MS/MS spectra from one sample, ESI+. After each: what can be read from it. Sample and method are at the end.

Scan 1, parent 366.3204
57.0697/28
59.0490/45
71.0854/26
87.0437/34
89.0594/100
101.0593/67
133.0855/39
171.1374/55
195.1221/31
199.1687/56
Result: Tentatively 2-[2-[2-(2-undecoxyethoxy)ethoxy]ethoxy]ethanol, CCCCCCCCCCCOCCOCCOCCOCCO or a related isomer (C19H40O5, [M+NH4]+). Likely class: Organooxygen compounds. (p = 0.52). Elutes at 27.6 min.
Possible structures for C19H40O5 [M+NH4]+ (probability): 2-[2-[2-(2-undecoxyethoxy)ethoxy]ethoxy]ethanol, CCCCCCCCCCCOCCOCCOCCOCCO 0.14; something else 0.86
Peaks: 57.0697 C4H9+; 59.0490 C3H7O+; 71.0854 C5H11+; 87.0437 C4H7O2+; 101.0593 C5H9O2+; 171.1374 C10H19O2+; 195.1221 C8H19O5+; 199.1687 C12H23O2+

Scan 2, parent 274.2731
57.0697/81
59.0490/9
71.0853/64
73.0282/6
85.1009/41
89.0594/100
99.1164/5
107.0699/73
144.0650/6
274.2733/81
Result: Best ion formula, uncertain: C16H36NO2+. This ion alone may not settle the call. (p = 0.87). Elutes at 27.6 min.
Peaks: 57.0697 C4H9+; 59.0490 C3H7O+; 71.0853 C5H11+; 73.0282 C3H5O2+; 85.1009 C6H13+; 99.1164 C7H15+; 274.2733 precursor

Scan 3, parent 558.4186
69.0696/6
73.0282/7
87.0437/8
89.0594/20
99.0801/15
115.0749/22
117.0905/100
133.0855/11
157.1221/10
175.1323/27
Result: Likely PPG (9), CC(O)COC(C)COC(C)COC(C)COC(C)COC(C)COC(C)COC(C)COC(C)CO or a close isomer (C27H56O10, [M+NH4]+). Likely class: Organooxygen compounds. (p = 0.71). Elutes at 27.6 min.
Possible structures for C27H56O10 [M+NH4]+ (probability): PPG (9), CC(O)COC(C)COC(C)COC(C)COC(C)COC(C)COC(C)COC(C)COC(C)CO 0.22; something else 0.78
Peaks: 69.0696 C5H9+; 73.0282 C3H5O2+; 87.0437 C4H7O2+; 89.0594 C4H9O2+; 99.0801 C6H11O+; 115.0749 C6H11O2+; 117.0905 C6H13O2+; 133.0855 C6H13O3+; 157.1221 C9H17O2+; 175.1323 C9H19O3+

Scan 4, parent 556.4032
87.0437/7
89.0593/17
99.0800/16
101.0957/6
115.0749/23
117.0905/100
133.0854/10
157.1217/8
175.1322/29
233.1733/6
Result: Best ion formula, uncertain: C27H58NO10+. This spectrum alone may not be enough to confirm it. (p = 0.56). Elutes at 27.6 min.
Peaks: 87.0437 C4H7O2+; 89.0593 C4H9O2+; 99.0800 C6H11O+; 101.0957 C6H13O+; 115.0749 C6H11O2+; 117.0905 C6H13O2+; 133.0854 C6H13O3+; 157.1217 C9H17O2+; 175.1322 C9H19O3+; 233.1733 C12H25O4+

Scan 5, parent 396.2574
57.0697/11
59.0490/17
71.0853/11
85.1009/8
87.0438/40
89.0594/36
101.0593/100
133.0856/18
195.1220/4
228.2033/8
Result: Tentative formulas, best first: C18H38NO8+ (score 0.66, explains 85%). Top candidate: [M+NH4]+ of C18H34O8. Assuming C18H38NO8+: fragment formulas: 195.1220 C8H19O5+, 133.0856 C6H13O3+, 101.0593 C5H9O2+, 89.0594 C4H9O2+, 87.0438 C4H7O2+, 85.1009 C6H13+, 71.0853 C5H11+, 59.0490 C3H7O+, 57.0697 C4H9+. Elutes at 27.7 min.

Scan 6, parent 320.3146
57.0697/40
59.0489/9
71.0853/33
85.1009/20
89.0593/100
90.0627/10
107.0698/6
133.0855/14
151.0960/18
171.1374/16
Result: Best ion formula, uncertain: C18H42NO3+. (p = 0.70). Elutes at 27.8 min.
Possible structures for C18H38O3 [M+NH4]+ (probability): 2-(2-tetradecoxyethoxy)ethanol, CCCCCCCCCCCCCCOCCOCCO 0.23; something else 0.77
Peaks: 57.0697 C4H9+; 59.0489 C3H7O+; 71.0853 C5H11+; 85.1009 C6H13+; 107.0698 C4H11O3+; 171.1374 C10H19O2+

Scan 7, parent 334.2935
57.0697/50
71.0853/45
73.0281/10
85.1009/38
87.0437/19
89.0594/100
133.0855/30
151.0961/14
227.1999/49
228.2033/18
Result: Best ion formula, uncertain: C18H40NO4+. (p = 0.59). Elutes at 27.8 min.
Possible structures for C18H36O4 [M+NH4]+ (probability): 2-[2-(2-dodec-1-enoxyethoxy)ethoxy]ethanol, CCCCCCCCCCC=COCCOCCOCCO 0.25; something else 0.75
Peaks: 57.0697 C4H9+; 71.0853 C5H11+; 73.0281 C3H5O2+; 85.1009 C6H13+; 87.0437 C4H7O2+; 151.0961 C6H15O4+

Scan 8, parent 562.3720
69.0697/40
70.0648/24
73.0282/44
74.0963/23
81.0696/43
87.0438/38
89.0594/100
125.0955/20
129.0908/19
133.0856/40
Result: Tentative formulas, best first: C32H52NO7+ (score 0.87, explains 84%). Assuming C32H52NO7+: fragments: 129.0908 C7H13O2+, 125.0955 C8H13O+, 87.0438 C4H7O2+, 81.0696 C6H9+, 74.0963 C4H12N+, 73.0282 C3H5O2+, 70.0648 C4H8N+, 69.0697 C5H9+. Elutes at 27.8 min.

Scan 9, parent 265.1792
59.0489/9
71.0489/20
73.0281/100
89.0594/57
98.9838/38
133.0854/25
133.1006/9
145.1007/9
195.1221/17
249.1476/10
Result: Likely formula C16H24O3 ([M+H]+, ion C16H25O3+). (p = 0.84). Elutes at 27.9 min.
Peaks: 59.0489 C3H7O+; 71.0489 C4H7O+; 73.0281 C3H5O2+; 133.1006 C10H13+; 145.1007 C11H13+; 249.1476 C15H21O3+

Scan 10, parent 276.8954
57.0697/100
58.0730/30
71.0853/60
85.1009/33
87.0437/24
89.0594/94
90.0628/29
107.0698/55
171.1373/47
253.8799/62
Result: Low-mass fragments fit 71.0853 C5H11+, 57.0697 C4H9+. Elutes at 27.9 min.

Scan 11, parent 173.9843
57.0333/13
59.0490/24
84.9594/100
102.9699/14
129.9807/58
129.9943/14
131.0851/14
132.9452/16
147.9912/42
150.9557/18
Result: Mass differences fit CO2 to 129.9943. Elutes at 27.9 min.

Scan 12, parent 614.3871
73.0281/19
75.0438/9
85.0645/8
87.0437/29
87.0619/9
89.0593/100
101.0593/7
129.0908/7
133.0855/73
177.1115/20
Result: Tentative formulas, best first: C32H56NO10+ (score 0.69, explains 92%). Top candidate: [M+NH4]+ of C32H52O10. Assuming C32H56NO10+: assigned ions: 177.1115 C8H17O4+, 133.0855 C6H13O3+, 129.0908 C7H13O2+, 101.0593 C5H9O2+, 89.0593 C4H9O2+, 87.0437 C4H7O2+, 85.0645 C5H9O+, 75.0438 C3H7O2+, 73.0281 C3H5O2+. Elutes at 27.9 min.

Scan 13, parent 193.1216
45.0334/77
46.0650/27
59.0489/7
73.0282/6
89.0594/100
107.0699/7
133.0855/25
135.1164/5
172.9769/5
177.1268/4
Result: Likely formula C12H16O2 ([M+H]+, ion C12H17O2+). (p = 0.85). Elutes at 27.9 min.
Peaks: 45.0334 C2H5O+; 59.0489 C3H7O+; 73.0282 C3H5O2+; 135.1164 C10H15+

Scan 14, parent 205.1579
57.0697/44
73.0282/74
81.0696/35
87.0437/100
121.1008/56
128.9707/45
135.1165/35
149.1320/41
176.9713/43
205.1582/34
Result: The ion is C14H21O+. Elutes at 28.0 min.

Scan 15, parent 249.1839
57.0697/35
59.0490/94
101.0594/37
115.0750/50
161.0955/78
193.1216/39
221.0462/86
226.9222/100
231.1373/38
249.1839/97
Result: Best ion formula, uncertain: C16H25O2+. (p = 0.75). Elutes at 28.0 min.
Peaks: 57.0697 C4H9+; 59.0490 C3H7O+; 101.0594 C5H9O2+; 115.0750 C6H11O2+; 161.0955 C11H13O+; 193.1216 C12H17O2+; 249.1839 precursor

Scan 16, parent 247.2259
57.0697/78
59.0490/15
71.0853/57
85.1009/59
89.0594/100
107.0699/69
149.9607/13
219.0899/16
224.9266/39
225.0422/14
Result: Tentatively 2-(2-decoxyethoxy)ethanol, CCCCCCCCCCOCCOCCO or a related isomer (C14H30O3, [M+H]+). Likely class: Organooxygen compounds. (p = 0.51). Elutes at 28.0 min.
Possible structures for C14H30O3 [M+H]+ (probability): 2-(2-decoxyethoxy)ethanol, CCCCCCCCCCOCCOCCO 0.38; something else 0.62
Peaks: 57.0697 C4H9+; 59.0490 C3H7O+; 71.0853 C5H11+; 85.1009 C6H13+; 107.0699 C4H11O3+

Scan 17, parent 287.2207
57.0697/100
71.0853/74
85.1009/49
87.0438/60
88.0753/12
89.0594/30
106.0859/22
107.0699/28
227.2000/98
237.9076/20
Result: Likely formula C16H30O4 ([M+H]+, ion C16H31O4+). (p = 0.87). Elutes at 28.0 min.
Peaks: 57.0697 C4H9+; 71.0853 C5H11+; 85.1009 C6H13+; 87.0438 C4H7O2+; 107.0699 C4H11O3+; 227.2000 C14H27O2+

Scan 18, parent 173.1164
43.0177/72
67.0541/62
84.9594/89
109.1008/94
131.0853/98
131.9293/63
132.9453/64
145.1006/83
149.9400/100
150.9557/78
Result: Likely formula C9H16O3 ([M+H]+, ion C9H17O3+). Elutes at 28.0 min.

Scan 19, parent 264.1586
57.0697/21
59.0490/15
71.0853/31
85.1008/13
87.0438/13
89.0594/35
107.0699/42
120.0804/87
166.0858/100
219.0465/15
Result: Tentatively 2-(4-methylpentanoylamino)-3-phenylpropanoic acid, CC(C)CCC(=O)NC(Cc1ccccc1)C(=O)O or a related isomer (C15H21NO3, [M+H]+). (p = 0.51). Elutes at 28.1 min.
Peaks: 57.0697 C4H9+; 59.0490 C3H7O+; 71.0853 C5H11+; 85.1008 C6H13+; 87.0438 C4H7O2+; 107.0699 C4H11O3+; 120.0804 C8H10N+; 166.0858 C9H12NO2+

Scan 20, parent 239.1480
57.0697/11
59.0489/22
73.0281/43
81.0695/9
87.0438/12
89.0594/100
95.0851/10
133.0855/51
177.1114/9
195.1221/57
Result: Tentatively pentaethylene glycol, OCCOCCOCCOCCOCCO or a related isomer (C10H22O6, [M+H]+). (p = 0.56). Elutes at 28.2 min.
Possible structures for C10H22O6 [M+H]+ (probability): pentaethylene glycol, OCCOCCOCCOCCOCCO 0.42; something else 0.58
Peaks: 57.0697 C4H9+; 59.0489 C3H7O+; 73.0281 C3H5O2+; 81.0695 C6H9+; 87.0438 C4H7O2+; 89.0594 C4H9O2+; 95.0851 C7H11+; 133.0855 C6H13O3+; 177.1114 C8H17O4+; 195.1221 C8H19O5+

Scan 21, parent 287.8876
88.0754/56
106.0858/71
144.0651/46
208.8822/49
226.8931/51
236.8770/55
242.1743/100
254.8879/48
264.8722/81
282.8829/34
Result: Unassigned. Elutes at 28.2 min.

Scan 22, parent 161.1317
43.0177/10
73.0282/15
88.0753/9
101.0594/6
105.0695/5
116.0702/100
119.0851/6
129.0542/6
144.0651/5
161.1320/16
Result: The ion is C12H17+. This ion alone may not settle the call. Much of the strong signal is not assigned to this ion. Elutes at 28.2 min.

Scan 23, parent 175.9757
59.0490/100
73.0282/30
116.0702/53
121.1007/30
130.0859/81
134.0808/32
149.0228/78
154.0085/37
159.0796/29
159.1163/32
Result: Unknown. Elutes at 28.2 min.

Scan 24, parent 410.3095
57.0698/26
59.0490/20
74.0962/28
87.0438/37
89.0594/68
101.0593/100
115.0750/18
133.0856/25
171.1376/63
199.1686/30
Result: Best ion formula, uncertain: C20H44NO7+. (p = 0.88). Elutes at 28.3 min.
Peaks: 57.0698 C4H9+; 59.0490 C3H7O+; 87.0438 C4H7O2+; 89.0594 C4H9O2+; 101.0593 C5H9O2+; 115.0750 C6H11O2+; 133.0856 C6H13O3+; 171.1376 C10H19O2+; 199.1686 C12H23O2+

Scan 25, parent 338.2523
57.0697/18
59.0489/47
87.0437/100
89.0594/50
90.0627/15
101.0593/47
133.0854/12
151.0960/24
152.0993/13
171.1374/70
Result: Likely formula C16H32O6 ([M+NH4]+, ion C16H36NO6+). (p = 0.90). Elutes at 28.4 min.
Peaks: 57.0697 C4H9+; 59.0489 C3H7O+; 87.0437 C4H7O2+; 89.0594 C4H9O2+; 101.0593 C5H9O2+; 133.0854 C6H13O3+; 151.0960 C6H15O4+; 171.1374 C10H19O2+

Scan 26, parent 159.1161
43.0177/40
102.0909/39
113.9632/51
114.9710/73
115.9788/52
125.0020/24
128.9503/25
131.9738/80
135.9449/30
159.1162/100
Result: The ion is C12H15+. This ion alone may not settle the call. Elutes at 28.4 min.

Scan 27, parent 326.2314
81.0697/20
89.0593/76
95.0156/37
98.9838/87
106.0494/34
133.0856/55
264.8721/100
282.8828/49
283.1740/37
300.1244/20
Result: Best ion formula, uncertain: C18H32NO4+. Much of the strong signal is not assigned to this ion. Elutes at 28.4 min.

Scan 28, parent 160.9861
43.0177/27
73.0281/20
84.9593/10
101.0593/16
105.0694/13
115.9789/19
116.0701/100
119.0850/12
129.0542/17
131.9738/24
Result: No confident match or formula. Elutes at 28.4 min.

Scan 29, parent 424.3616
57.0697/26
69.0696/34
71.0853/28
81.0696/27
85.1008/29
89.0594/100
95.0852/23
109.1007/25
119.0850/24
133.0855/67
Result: Likely Laureth-5, CCCCCCCCCCCCOCCOCCOCCOCCOCCO or a close isomer (C22H46O6, [M+NH4]+). (p = 0.76). Elutes at 28.5 min.
Possible structures for C22H46O6 [M+NH4]+ (probability): Laureth-5, CCCCCCCCCCCCOCCOCCOCCOCCOCCO 0.26; CCCCCCC(C)CCCCOCCOCCOCCOCCOCCO 0.03; CCCCCCCCC(C)CCOCCOCCOCCOCCOCCO 0.03; something else 0.68
Peaks: 57.0697 C4H9+; 69.0696 C5H9+; 71.0853 C5H11+; 81.0696 C6H9+; 85.1008 C6H13+; 95.0852 C7H11+; 109.1007 C8H13+; 119.0850 C9H11+

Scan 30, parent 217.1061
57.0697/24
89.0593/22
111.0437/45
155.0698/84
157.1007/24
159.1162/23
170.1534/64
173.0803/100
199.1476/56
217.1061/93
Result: Tentatively Lactone G (AA-DEG), O=C1CCCCC(=O)OCCOCCO1 or a related isomer (C10H16O5, [M+H]+). (p = 0.53). Elutes at 28.5 min.
Possible structures for C10H16O5 [M+H]+ (probability): Lactone G (AA-DEG), O=C1CCCCC(=O)OCCOCCO1 0.25; something else 0.75
Peaks: 57.0697 C4H9+; 89.0593 C4H9O2+; 111.0437 C6H7O2+; 155.0698 C8H11O3+; 173.0803 C8H13O4+; 217.1061 precursor

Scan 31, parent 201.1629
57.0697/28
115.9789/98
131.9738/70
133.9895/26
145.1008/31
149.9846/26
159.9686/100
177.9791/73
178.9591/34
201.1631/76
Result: Best ion formula, uncertain: C15H21+. Much of the strong signal is not assigned to this ion. Elutes at 28.5 min.

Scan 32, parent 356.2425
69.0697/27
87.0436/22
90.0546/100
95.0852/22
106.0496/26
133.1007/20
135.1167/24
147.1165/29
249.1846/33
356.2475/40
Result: Tentative formulas, best first: C19H34NO5+ (score 0.60, explains 100%). Assuming C19H34NO5+: fragment formulas: 249.1846 C16H25O2+, 147.1165 C11H15+, 135.1167 C10H15+, 133.1007 C10H13+, 106.0496 C3H8NO3+, 95.0852 C7H11+, 90.0546 C3H8NO2+, 87.0436 C4H7O2+, 69.0697 C5H9+. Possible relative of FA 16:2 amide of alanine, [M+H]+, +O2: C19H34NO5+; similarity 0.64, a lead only. Elutes at 28.6 min.

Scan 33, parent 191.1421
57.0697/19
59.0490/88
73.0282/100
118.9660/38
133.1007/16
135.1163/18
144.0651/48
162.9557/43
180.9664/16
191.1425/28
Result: Best ion formula, uncertain: C13H19O+. Much of the strong signal is not assigned to this ion. Elutes at 28.6 min.

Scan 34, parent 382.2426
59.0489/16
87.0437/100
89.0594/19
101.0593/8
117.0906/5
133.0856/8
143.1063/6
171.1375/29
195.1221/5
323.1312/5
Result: Low-mass fragments fit 171.1375 C10H19O2+, 143.1063 C8H15O2+, 133.0856 C6H13O3+, 117.0906 C6H13O2+, 101.0593 C5H9O2+, 89.0594 C4H9O2+, 87.0437 C4H7O2+, 59.0489 C3H7O+. Commonly read as 89.0594 (polyethylene glycol unit), though other structures fit. Tentative formulas, best first: C17H36NO8+ (score 0.17, explains 77%). Elutes at 28.6 min.

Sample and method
Organism or sample type: Archangium primigenium
MS platform: Orbitrap Fusion
Method: Orbitrap Fusion
Dataset: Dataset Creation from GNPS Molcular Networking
Keywords: Archangium
MassIVE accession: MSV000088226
